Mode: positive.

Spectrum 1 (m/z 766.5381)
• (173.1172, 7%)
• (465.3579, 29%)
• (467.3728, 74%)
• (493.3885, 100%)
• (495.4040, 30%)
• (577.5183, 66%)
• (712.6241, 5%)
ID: A weak lead: PE 38:4;O, C43H78NO9P, [M+H-H2O]+. This scan alone may not settle the call. It comes off at 18.9 min.
Peak assignments: 173.1172 = C9H17O3+ | 465.3579 = C28H49O5+ | 467.3728 = C28H51O5+ | 493.3885 = C30H53O5+ | 495.4040 = C30H55O5+ | 577.5183 = C37H69O4+ (loss of C6H8NO4P)

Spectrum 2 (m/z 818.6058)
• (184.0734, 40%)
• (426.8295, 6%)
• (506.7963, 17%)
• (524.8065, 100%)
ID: Ion formula probably C48H85NO7P+. The call may need more than this one scan. Some main peaks are unassigned, so the spectrum may be mixed. It comes off at 18.9 min.

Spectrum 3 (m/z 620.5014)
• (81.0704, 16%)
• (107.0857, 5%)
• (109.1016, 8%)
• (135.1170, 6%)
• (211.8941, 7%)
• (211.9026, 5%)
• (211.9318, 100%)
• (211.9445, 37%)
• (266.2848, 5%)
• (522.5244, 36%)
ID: The ion is C34H71NO6P+. This scan alone may not settle the call. Some main peaks are unassigned, so the spectrum may be mixed. It comes off at 19.0 min.

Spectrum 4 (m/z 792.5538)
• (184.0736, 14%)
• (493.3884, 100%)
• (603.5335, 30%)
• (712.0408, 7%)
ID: Ion formula probably C45H79NO8P+. It comes off at 19.0 min.
Peak assignments: 493.3884 = C30H53O5+ | 603.5335 = C39H71O4+ (loss of C6H8NO4P)

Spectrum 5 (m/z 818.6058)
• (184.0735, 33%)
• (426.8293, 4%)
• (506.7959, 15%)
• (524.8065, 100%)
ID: Ion formula probably C48H85NO7P+. The call may need more than this one scan. Some main peaks are unassigned, so the spectrum may be mixed. It comes off at 19.0 min.

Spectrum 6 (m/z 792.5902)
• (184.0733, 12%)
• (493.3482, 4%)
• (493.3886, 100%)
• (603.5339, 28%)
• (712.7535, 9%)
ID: Ion formula probably C46H83NO7P+. Another ion of the same compound would help confirm this. It comes off at 19.0 min.

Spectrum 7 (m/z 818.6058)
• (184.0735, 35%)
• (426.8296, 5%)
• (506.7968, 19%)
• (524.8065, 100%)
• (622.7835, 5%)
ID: Ion formula probably C48H85NO7P+. The call may need more than this one scan. Some main peaks are unassigned, so the spectrum may be mixed. It comes off at 19.0 min.

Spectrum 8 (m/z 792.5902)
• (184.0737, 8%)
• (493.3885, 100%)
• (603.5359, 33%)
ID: Ion formula probably C46H83NO7P+. This scan alone may not settle the call. It comes off at 19.0 min.

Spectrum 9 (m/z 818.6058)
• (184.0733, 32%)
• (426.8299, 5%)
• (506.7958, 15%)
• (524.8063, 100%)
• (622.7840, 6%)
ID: Ion formula probably C48H85NO7P+. The call may need more than this one scan. Some main peaks are unassigned, so the spectrum may be mixed. It comes off at 19.1 min.

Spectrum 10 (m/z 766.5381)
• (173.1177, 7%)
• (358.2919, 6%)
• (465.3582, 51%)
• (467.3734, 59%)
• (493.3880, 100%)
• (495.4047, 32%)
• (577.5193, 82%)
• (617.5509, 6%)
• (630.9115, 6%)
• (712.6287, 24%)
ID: A weak lead: PA 40:6, C43H73O8P, [M+NH4]+. This scan alone may not settle the call. It comes off at 19.1 min.
Peak assignments: 173.1177 = C9H17O3+ | 465.3582 = C28H49O5+ | 467.3734 = C28H51O5+ | 493.3880 = C30H53O5+ | 495.4047 = C30H55O5+ | 577.5193 = C37H69O4+ (loss of C6H8NO4P) | 617.5509 = C40H73O4+ (loss of C3H4NO4P)

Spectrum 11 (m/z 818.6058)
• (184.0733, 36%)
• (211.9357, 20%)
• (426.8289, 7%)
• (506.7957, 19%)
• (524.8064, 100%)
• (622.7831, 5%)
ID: Ion formula probably C48H85NO7P+. The call may need more than this one scan. Some main peaks are unassigned, so the spectrum may be mixed. It comes off at 19.1 min.

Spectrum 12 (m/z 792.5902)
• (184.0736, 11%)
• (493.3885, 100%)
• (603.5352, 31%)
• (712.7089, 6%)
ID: Ion formula probably C46H83NO7P+. This scan alone may not settle the call. It comes off at 19.2 min.

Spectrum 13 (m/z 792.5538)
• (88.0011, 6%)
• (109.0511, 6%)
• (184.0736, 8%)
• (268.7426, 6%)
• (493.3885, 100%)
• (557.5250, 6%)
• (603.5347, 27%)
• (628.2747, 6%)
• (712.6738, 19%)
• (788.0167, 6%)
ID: Ion formula probably C45H79NO8P+. This scan alone may not settle the call. It comes off at 19.2 min.
Peak assignments: 493.3885 = C30H53O5+ | 603.5347 = C39H71O4+ (loss of C6H8NO4P)

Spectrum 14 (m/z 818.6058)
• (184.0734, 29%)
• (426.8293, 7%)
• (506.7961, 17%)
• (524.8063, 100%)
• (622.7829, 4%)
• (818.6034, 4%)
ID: Ion formula probably C48H85NO7P+. The call may need more than this one scan. Some main peaks are unassigned, so the spectrum may be mixed. It comes off at 19.2 min.

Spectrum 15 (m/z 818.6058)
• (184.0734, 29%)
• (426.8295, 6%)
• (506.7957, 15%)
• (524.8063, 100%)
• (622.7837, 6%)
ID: Ion formula probably C48H85NO7P+. The call may need more than this one scan. Some main peaks are unassigned, so the spectrum may be mixed. It comes off at 19.3 min.

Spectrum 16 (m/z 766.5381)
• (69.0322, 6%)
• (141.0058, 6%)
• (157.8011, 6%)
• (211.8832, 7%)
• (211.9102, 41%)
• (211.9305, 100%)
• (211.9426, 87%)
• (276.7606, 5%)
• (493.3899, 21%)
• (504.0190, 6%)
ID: Ion formula probably C43H77NO8P+. This scan alone may not settle the call. Some main peaks are unassigned, so the spectrum may be mixed. It comes off at 19.3 min.

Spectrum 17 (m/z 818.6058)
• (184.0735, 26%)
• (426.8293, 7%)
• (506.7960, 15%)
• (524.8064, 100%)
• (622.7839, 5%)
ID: Ion formula probably C48H85NO7P+. The call may need more than this one scan. Some main peaks are unassigned, so the spectrum may be mixed. It comes off at 19.3 min.

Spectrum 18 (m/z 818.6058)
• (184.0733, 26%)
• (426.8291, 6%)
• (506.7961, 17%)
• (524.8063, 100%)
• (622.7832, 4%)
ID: Ion formula probably C48H85NO7P+. The call may need more than this one scan. Some main peaks are unassigned, so the spectrum may be mixed. It comes off at 19.4 min.

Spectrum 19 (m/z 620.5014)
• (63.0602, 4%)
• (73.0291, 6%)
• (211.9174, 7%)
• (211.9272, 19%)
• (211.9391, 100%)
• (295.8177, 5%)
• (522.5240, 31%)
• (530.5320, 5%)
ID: The ion is C34H71NO6P+. Some main peaks are unassigned, so the spectrum may be mixed. It comes off at 19.4 min.

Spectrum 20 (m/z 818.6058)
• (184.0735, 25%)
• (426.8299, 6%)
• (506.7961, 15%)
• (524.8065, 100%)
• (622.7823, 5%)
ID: Ion formula probably C48H85NO7P+. The call may need more than this one scan. Some main peaks are unassigned, so the spectrum may be mixed. It comes off at 19.4 min.

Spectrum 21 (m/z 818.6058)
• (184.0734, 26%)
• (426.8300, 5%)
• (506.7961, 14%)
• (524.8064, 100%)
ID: Ion formula probably C48H85NO7P+. The call may need more than this one scan. Some main peaks are unassigned, so the spectrum may be mixed. It comes off at 19.5 min.

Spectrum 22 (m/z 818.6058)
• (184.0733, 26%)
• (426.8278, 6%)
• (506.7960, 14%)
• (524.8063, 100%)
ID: Ion formula probably C48H85NO7P+. The call may need more than this one scan. Some main peaks are unassigned, so the spectrum may be mixed. It comes off at 19.5 min.

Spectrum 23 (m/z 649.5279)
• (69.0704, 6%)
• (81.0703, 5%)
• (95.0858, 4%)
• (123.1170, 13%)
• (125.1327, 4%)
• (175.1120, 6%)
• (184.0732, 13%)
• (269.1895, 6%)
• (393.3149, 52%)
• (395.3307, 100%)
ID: Small ions: 123.1170 C9H15+, 69.0704 C5H9+. It comes off at 19.6 min.

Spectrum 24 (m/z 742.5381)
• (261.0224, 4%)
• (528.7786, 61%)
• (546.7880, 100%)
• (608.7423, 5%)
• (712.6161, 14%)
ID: Ion formula probably C41H77NO8P+. This scan alone may not settle the call. Some main peaks are unassigned, so the spectrum may be mixed. It comes off at 19.6 min.

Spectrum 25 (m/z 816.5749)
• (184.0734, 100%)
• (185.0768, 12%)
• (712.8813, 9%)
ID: A weak lead: PC 36:3;O2, C44H82NO10P, [M+H]+. It comes off at 19.6 min.

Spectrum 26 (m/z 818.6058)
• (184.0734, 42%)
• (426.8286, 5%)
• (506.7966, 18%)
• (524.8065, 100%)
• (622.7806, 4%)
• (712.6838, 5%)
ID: Ion formula probably C48H85NO7P+. The call may need more than this one scan. Some main peaks are unassigned, so the spectrum may be mixed. It comes off at 19.6 min.

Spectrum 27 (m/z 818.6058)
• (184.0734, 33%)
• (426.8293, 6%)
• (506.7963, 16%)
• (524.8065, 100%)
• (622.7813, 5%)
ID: Ion formula probably C48H85NO7P+. The call may need more than this one scan. Some main peaks are unassigned, so the spectrum may be mixed. It comes off at 19.7 min.

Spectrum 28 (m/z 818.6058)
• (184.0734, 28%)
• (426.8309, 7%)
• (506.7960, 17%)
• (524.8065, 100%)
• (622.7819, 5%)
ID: Ion formula probably C48H85NO7P+. The call may need more than this one scan. Some main peaks are unassigned, so the spectrum may be mixed. It comes off at 19.8 min.

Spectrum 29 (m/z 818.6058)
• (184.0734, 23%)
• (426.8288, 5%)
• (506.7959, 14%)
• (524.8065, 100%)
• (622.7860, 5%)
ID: Ion formula probably C48H85NO7P+. The call may need more than this one scan. Some main peaks are unassigned, so the spectrum may be mixed. It comes off at 19.8 min.

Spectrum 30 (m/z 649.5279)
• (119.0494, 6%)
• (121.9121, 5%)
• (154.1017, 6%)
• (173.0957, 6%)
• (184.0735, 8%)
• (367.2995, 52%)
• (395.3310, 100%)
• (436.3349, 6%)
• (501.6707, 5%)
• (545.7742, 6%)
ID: Ion formula probably C35H74N2O6P+. This scan alone may not settle the call. It comes off at 19.8 min.

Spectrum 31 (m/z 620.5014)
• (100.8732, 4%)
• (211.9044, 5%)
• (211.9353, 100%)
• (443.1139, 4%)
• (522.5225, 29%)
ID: Ion formula probably C34H71NO6P+. Some main peaks are unassigned, so the spectrum may be mixed. It comes off at 19.8 min.

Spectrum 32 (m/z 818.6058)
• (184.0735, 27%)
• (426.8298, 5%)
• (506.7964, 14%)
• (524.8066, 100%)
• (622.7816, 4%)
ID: Ion formula probably C48H85NO7P+. The call may need more than this one scan. Some main peaks are unassigned, so the spectrum may be mixed. It comes off at 19.9 min.

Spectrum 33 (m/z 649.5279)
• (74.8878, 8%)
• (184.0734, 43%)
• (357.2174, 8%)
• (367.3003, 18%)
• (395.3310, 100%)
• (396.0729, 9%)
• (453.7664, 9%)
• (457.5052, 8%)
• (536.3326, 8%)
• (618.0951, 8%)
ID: Ion formula probably C35H74N2O6P+. This scan alone may not settle the call. It comes off at 19.9 min.

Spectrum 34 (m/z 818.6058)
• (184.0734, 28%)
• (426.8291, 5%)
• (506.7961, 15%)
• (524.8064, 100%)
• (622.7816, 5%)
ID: Ion formula probably C48H85NO7P+. The call may need more than this one scan. Some main peaks are unassigned, so the spectrum may be mixed. It comes off at 19.9 min.

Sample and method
Organism or sample type: Saccharomyces cerevisiae
MS platform: Q Exactive
Run details: material: yeast lipid extract spiked with target lipid standards; method: LC-MS PRM, Q Exactive HF, C18 reverse phase
Dataset: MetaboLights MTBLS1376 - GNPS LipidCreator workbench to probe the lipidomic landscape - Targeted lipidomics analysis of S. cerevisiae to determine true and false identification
